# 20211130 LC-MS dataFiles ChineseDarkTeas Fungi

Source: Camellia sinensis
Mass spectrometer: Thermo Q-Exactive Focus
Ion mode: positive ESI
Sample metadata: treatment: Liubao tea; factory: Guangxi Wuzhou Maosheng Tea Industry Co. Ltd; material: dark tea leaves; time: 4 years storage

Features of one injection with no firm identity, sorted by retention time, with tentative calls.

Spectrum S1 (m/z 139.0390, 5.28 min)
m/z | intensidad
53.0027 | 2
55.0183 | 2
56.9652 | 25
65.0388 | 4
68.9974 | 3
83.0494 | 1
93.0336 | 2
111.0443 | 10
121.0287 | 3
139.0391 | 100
C7H7O3+; most likely C7H6O3 as [M+H]+. No structure assigned.

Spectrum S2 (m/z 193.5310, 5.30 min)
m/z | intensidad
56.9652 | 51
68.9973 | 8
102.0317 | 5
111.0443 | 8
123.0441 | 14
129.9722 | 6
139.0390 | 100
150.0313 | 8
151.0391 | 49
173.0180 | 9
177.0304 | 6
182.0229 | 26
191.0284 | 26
No formula scored well. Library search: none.

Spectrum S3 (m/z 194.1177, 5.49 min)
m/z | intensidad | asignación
58.0655 | 14 | C3H8N+
107.0494 | 20 | C7H7O+
135.0442 | 64 | C8H7O2+
194.1178 | 100 | C11H16NO2+ precursor
C11H16NO2+; most likely C11H16NO2 as [M]+. No structure assigned. Confidence 0.88.
Chance of each structure for C11H16NO2 [M]+: (4-carboxyphenyl)methyl-trimethylazanium, C[N+](C)(C)Cc1ccc(C(=O)O)cc1 0.52; (3-carboxyphenyl)methyl-trimethylazanium, C[N+](C)(C)Cc1cccc(C(=O)O)c1 0.06; none of these 0.42
